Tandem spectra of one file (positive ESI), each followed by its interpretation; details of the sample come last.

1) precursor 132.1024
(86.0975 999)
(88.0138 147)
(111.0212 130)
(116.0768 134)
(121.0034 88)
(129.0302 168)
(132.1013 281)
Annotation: Ion C6H14NO2+, likely [M+H]+ of C6H13NO2; structure open. Confidence 0.70. Elutes at 4.6 min.
Peak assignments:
132.1013 C6H14NO2+ precursor
86.0975 C5H12N+ (loss of CH2O2)
Ranked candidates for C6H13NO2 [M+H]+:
Leucine, CC(C)CC(N)C(=O)O 0.15
Isoleucine, CCC(C)C(N)C(=O)O 0.04
none of these 0.81

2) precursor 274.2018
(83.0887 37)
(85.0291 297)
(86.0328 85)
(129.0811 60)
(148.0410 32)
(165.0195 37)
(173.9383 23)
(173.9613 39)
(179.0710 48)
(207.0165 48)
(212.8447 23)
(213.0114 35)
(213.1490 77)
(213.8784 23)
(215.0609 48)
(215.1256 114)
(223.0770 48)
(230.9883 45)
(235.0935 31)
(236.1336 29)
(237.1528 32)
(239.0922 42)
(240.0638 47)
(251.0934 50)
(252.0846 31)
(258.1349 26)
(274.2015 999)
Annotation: Tentative composition C14H28NO4+. Elutes at 4.8 min.

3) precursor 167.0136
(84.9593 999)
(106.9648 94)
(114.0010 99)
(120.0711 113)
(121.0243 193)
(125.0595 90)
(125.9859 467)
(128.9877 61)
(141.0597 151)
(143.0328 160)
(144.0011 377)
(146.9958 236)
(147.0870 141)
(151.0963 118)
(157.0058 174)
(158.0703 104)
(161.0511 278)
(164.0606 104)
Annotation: Likely inorganic or metal-containing ion. This scan alone may not settle the call. Confidence 0.64. Elutes at 4.8 min.

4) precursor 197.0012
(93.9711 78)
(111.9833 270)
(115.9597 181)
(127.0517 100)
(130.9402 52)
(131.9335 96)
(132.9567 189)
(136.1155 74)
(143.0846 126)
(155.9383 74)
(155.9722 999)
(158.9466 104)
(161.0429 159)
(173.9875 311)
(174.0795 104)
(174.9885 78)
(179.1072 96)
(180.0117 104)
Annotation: Likely inorganic or metal-containing ion. Confidence 0.65. Elutes at 5.0 min.

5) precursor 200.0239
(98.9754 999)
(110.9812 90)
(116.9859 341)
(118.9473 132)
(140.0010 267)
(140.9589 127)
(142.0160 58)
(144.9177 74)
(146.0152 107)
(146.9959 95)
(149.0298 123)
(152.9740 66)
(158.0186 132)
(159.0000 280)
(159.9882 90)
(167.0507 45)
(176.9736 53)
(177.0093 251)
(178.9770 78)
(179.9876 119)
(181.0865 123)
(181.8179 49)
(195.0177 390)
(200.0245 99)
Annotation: Probably not a sample metabolite as such: calcium adduct ion, CaC6H10NO4+. Confidence 0.96. Elutes at 5.0 min.

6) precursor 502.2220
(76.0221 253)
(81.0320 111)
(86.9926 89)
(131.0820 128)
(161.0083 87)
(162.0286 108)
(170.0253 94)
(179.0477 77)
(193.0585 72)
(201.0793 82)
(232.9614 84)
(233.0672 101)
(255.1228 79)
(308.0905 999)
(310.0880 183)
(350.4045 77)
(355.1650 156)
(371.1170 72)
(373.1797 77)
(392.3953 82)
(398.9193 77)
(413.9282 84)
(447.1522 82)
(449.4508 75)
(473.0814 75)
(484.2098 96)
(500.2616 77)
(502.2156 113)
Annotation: Unknown. Elutes at 5.0 min.

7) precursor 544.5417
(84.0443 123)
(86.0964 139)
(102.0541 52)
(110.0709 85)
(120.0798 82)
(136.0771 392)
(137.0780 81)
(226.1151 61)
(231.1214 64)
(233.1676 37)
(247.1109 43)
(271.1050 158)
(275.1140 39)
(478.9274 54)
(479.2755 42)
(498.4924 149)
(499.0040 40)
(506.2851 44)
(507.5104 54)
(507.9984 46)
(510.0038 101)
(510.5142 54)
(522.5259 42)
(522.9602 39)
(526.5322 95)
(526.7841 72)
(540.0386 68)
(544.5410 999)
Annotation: Neutral losses: H2O to 526.5322. Elutes at 5.3 min.

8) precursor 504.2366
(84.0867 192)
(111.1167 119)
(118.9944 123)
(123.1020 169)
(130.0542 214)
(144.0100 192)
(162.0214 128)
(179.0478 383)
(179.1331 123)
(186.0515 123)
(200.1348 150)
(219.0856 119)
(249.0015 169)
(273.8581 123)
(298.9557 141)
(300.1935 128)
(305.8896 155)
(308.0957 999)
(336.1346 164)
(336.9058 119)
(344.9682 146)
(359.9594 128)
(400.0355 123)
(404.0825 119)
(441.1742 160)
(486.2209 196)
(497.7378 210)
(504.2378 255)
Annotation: Not annotated. Elutes at 5.3 min.

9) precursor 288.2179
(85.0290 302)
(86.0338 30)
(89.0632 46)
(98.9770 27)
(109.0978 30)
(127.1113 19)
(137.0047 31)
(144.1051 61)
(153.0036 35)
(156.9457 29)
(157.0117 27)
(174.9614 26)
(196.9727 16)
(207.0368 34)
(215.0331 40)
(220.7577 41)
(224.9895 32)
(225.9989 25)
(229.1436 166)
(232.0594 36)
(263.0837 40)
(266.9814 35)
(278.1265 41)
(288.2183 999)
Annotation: Composition C15H30NO4+; not identified further. Elutes at 5.4 min.

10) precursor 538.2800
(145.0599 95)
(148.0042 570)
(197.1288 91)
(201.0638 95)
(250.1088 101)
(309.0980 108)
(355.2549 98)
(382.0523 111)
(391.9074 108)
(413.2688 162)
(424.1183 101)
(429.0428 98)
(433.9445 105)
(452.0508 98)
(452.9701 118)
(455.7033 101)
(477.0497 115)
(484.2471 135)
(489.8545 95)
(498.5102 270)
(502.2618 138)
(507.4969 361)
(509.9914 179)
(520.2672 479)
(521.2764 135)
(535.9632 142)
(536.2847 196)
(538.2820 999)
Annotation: Composition C26H45NNaO7S+; not identified further. This scan alone may not settle the call. Elutes at 5.5 min.

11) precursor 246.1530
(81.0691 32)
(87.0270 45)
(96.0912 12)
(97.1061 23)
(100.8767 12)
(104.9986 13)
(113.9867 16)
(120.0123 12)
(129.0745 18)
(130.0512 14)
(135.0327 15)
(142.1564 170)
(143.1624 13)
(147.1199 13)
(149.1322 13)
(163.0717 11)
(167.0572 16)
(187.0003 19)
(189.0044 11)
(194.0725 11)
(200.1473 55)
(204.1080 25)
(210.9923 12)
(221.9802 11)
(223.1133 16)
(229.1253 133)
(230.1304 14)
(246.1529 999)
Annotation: Tentative composition C12H24NO2S+. This scan alone may not settle the call. Elutes at 6.1 min.

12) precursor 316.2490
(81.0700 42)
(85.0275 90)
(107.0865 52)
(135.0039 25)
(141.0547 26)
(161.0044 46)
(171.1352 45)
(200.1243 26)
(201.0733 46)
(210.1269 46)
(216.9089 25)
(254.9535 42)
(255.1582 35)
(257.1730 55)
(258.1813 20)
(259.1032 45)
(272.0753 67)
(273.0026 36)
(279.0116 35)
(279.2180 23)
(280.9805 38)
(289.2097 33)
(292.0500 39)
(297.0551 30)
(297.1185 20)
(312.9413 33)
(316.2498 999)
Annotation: Composition C17H34NO4+; not identified further. This scan alone may not settle the call. Elutes at 6.4 min.

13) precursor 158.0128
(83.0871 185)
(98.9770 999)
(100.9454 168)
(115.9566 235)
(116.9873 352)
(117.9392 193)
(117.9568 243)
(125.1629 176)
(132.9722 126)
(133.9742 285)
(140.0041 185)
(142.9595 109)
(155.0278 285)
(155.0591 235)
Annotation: Likely inorganic or metal-containing ion. Confidence 0.65. Elutes at 6.4 min.

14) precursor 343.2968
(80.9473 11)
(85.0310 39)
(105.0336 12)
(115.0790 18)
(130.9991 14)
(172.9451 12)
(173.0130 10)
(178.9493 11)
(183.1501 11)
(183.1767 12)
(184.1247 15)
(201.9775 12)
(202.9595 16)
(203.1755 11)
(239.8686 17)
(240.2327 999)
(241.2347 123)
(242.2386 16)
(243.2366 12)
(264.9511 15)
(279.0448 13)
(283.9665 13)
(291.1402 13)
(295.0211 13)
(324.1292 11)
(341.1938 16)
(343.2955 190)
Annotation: Tentative composition C19H39N2O3+. This scan alone may not settle the call. Confidence 0.86. Elutes at 6.8 min.
Peak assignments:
343.2955 C19H39N2O3+ precursor
240.2327 C15H30NO+

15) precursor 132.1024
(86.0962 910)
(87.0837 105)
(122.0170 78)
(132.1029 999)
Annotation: Ion C6H14NO2+, likely [M+H]+ of C6H13NO2; structure open. Confidence 0.77. Elutes at 6.9 min.
Peak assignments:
132.1029 C6H14NO2+ precursor
86.0962 C5H12N+ (loss of CH2O2)
Ranked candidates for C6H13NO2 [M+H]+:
Isoleucine, CCC(C)C(N)C(=O)O 0.27
Leucine, CC(C)CC(N)C(=O)O 0.04
none of these 0.69

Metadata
Sample origin: Mus musculus
MS platform: Bruker impact HD (Q-TOF)
Study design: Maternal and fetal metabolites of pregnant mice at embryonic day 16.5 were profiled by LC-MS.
This injection: time: embryonic day 16.5
Title: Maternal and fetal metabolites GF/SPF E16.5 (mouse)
